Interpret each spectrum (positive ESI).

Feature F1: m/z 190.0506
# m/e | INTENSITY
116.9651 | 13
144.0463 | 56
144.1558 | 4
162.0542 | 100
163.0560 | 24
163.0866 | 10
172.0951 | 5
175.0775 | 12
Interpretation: Ion formula C10H8NO3+; adduct and structure open. A better scan would help confirm this. Elutes at 1.2 min.

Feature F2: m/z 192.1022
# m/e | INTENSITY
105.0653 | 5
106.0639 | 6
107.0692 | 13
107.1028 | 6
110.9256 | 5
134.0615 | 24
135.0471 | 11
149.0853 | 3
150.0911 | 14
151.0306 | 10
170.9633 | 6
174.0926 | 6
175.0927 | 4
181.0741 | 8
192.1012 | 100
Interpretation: Ion formula C11H14NO2+; adduct and structure open. Elutes at 2.4 min.

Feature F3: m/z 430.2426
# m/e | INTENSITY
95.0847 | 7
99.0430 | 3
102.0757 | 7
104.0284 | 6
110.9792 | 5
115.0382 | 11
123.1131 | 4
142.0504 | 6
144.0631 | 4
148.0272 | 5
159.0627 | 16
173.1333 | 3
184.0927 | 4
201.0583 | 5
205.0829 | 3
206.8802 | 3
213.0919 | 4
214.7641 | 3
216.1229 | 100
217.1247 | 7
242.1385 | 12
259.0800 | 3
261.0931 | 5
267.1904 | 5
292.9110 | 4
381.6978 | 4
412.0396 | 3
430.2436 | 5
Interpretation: Ion formula probably C21H36NO8+. Elutes at 3.3 min.
Peak formulas, by exact mass: 95.0847 = C7H11+; 115.0382 = C5H7O3+; 142.0504 = C6H8NO3+; 201.0583 = C5H13O8+; 213.0919 = C14H13O2+; 216.1229 = C10H18NO4+; 242.1385 = C12H20NO4+; 430.2436 = C21H36NO8+ (precursor)

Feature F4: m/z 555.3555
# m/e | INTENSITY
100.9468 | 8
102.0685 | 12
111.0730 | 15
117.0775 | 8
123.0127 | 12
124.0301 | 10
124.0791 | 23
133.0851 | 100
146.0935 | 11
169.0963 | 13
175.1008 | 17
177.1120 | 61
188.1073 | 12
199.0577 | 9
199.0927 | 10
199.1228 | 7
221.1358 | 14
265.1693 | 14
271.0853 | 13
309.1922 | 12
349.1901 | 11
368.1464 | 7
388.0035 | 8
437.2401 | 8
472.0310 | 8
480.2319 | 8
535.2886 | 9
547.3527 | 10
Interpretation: Ion formula probably C30H51O9+. A better scan would help confirm this. Elutes at 3.8 min.
Peak formulas, by exact mass: 133.0851 = C6H13O3+; 177.1120 = C8H17O4+; 309.1922 = C14H29O7+

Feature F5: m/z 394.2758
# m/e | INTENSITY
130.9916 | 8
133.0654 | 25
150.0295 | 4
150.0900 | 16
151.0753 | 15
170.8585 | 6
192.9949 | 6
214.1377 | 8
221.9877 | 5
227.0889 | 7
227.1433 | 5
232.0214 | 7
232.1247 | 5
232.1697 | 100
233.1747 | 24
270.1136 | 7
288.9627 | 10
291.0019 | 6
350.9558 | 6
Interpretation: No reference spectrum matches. Ranked ion formulas (unconfirmed): C26H36NO2+, score 0.21. Elutes at 4.9 min.

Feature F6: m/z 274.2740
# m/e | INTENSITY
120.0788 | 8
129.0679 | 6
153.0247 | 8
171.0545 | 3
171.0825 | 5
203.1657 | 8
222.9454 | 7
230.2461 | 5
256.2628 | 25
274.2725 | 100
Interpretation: Ion formula C16H36NO2+; adduct and structure open. Elutes at 4.9 min.

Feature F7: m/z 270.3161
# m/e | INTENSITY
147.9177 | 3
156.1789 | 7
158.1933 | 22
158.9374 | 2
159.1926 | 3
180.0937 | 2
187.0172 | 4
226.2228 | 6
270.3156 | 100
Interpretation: Ion formula C18H40N+; adduct and structure open. A better scan would help confirm this. Elutes at 5.8 min.

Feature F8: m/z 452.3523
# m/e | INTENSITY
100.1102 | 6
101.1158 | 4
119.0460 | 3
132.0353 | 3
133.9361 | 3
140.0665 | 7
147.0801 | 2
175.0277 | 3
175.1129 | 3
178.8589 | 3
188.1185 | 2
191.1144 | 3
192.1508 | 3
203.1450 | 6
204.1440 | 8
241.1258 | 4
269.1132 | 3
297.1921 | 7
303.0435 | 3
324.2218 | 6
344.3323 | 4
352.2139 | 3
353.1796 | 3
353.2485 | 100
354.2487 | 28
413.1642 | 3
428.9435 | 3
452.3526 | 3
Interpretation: Ion formula probably C30H46NO2+. A better scan would help confirm this. Elutes at 5.8 min.
Peak formulas, by exact mass: 353.2485 = C24H33O2+ (loss of C6H13N); 452.3526 = C30H46NO2+ (precursor)

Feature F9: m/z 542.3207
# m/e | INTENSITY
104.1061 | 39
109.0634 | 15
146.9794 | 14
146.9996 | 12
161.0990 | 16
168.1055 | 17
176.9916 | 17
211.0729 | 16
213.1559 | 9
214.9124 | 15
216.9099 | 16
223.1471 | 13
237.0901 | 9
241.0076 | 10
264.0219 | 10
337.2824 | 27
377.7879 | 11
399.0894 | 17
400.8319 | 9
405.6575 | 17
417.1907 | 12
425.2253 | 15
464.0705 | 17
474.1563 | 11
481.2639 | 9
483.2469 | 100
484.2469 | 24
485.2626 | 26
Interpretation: Ion formula probably C26H50NNaO7P+. Class: Glycerophospholipids. Elutes at 5.9 min.
Peak formulas, by exact mass: 104.1061 = C5H14NO+; 176.9916 = C3H7NaO5P+; 481.2639 = C24H43NaO6P+ (loss of C2H7NO); 483.2469 = C23H41NaO7P+ (loss of C3H9N); 485.2626 = C23H43NaO7P+ (loss of C3H7N)

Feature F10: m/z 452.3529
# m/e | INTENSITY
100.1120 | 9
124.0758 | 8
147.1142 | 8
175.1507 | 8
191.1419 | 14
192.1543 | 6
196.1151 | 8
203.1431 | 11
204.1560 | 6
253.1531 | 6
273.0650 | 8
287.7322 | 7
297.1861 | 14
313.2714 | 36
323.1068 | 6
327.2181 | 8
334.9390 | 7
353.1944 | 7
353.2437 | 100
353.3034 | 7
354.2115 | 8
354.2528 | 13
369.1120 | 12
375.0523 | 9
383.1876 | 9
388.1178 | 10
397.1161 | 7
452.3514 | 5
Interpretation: Ion formula probably C30H46NO2+. A better scan would help confirm this. Elutes at 5.9 min.
Peak formulas, by exact mass: 100.1120 = C6H14N+; 124.0758 = C7H10NO+; 191.1419 = C13H19O+; 203.1431 = C14H19O+; 297.1861 = C20H25O2+; 353.2437 = C24H33O2+ (loss of C6H13N); 452.3514 = C30H46NO2+ (precursor)

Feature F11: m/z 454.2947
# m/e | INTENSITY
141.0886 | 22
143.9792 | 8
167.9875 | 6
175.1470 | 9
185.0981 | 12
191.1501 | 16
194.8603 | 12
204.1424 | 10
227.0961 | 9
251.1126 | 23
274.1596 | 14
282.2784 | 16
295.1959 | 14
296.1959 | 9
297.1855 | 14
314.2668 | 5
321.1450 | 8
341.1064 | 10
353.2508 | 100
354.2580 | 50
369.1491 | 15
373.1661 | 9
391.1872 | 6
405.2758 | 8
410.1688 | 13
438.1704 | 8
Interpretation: Ion formula probably C21H45NO7P+. A better scan would help confirm this. Elutes at 5.9 min.

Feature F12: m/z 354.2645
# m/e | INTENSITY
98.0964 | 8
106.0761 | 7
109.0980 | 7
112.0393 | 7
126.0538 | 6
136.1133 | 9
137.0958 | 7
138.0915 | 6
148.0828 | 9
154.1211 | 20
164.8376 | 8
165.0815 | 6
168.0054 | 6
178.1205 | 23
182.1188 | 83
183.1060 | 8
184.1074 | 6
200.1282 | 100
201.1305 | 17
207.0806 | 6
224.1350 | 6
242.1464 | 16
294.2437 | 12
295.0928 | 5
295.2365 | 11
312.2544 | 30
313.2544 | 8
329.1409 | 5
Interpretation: Likely formula C20H35NO4 ([M+H]+, ion C20H36NO4+). Elutes at 6.1 min.
Peak formulas, by exact mass: 98.0964 = C6H12N+; 112.0393 = C5H6NO2+; 126.0538 = C6H8NO2+; 137.0958 = C9H13O+; 138.0915 = C8H12NO+; 154.1211 = C9H16NO+; 200.1282 = C10H18NO3+; 294.2437 = C18H32NO2+ (loss of C2H4O2); 312.2544 = C18H34NO3+ (loss of C2H2O)

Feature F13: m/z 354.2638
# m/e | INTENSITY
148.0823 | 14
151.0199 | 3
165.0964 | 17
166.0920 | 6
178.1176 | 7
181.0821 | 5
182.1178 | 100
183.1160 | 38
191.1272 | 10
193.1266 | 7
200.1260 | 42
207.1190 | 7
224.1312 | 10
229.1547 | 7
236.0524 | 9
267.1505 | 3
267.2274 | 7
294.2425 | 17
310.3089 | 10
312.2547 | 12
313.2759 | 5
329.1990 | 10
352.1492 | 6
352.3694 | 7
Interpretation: Likely formula C20H35NO4 ([M+H]+, ion C20H36NO4+). Elutes at 6.2 min.
Peak formulas, by exact mass: 182.1178 = C10H16NO2+; 183.1160 = C14H15+; 191.1272 = C9H19O4+; 200.1260 = C10H18NO3+; 294.2425 = C18H32NO2+ (loss of C2H4O2); 312.2547 = C18H34NO3+ (loss of C2H2O)
Ranked candidates for C20H35NO4 [M+H]+: CCCCCCCCCC(=O)OC1CC2CC(OC(C)=O)C(C1)N2C (12%); other (88%)

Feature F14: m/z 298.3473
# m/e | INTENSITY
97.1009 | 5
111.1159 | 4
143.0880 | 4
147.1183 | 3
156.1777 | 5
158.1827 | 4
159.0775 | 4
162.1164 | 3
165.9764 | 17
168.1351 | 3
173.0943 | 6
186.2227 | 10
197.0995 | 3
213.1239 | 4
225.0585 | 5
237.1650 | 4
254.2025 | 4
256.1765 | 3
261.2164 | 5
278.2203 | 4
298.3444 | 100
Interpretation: Ion formula probably C20H44N+. A better scan would help confirm this. Elutes at 6.4 min.

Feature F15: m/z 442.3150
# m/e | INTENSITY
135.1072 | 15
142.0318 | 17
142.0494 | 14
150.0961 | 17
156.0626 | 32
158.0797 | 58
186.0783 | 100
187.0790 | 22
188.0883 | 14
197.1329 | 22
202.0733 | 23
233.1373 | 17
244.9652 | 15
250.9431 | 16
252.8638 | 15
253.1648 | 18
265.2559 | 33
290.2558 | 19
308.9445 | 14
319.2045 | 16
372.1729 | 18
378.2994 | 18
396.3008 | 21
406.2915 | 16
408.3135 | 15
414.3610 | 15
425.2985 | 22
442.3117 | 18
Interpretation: Ion formula probably C24H44NO6+. A better scan would help confirm this. Much of the strong signal is not assigned to this ion. Elutes at 6.4 min.

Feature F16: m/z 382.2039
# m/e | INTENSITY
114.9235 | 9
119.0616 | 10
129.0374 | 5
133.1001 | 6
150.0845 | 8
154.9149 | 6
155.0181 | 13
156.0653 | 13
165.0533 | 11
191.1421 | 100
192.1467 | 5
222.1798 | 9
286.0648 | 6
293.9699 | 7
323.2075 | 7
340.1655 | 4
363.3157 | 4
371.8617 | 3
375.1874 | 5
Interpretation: Ion formula probably C20H32NO4S+. Elutes at 6.6 min.
Peak formulas, by exact mass: 129.0374 = C6H9OS+; 133.1001 = C10H13+; 156.0653 = C7H10NO3+; 165.0533 = C9H9O3+; 191.1421 = C13H19O+

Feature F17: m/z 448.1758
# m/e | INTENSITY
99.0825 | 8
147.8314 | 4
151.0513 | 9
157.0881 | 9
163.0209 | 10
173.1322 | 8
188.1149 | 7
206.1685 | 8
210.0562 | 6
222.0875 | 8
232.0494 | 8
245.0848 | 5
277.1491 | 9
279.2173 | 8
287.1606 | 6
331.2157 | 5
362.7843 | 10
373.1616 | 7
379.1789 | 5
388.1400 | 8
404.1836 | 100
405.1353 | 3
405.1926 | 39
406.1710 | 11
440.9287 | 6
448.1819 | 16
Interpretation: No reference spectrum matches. Formula: undetermined. Losses from the precursor: CO2 to 404.1836. By mass alone: 173.1322 C13H17+. Elutes at 6.6 min.

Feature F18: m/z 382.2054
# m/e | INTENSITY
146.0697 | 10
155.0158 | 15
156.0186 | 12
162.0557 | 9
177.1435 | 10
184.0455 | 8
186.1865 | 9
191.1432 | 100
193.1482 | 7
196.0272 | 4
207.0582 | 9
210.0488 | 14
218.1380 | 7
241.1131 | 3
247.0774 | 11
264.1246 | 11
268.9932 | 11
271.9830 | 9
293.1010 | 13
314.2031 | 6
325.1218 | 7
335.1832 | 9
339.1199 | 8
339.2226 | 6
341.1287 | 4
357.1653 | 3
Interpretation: Ion formula probably C20H32NO4S+. A better scan would help confirm this. Elutes at 6.6 min.
Peak formulas, by exact mass: 155.0158 = C7H7O2S+; 162.0557 = C9H8NO2+; 191.1432 = C13H19O+; 218.1380 = C10H20NO4+

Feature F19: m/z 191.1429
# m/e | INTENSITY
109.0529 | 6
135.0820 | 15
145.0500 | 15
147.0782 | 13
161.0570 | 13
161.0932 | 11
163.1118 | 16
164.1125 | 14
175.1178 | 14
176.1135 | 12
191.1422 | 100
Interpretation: Ion formula probably C13H19O+. A better scan would help confirm this. Elutes at 6.8 min.

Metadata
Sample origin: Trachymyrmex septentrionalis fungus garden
Instrument: maXis
Run details: method: C18 UHPLC, maXis Q-TOF ESI; extract: DCM:MeOH 2:1; material: fungus garden
Data set: 20180213 NSF FGA metadata MassIVE
MassIVE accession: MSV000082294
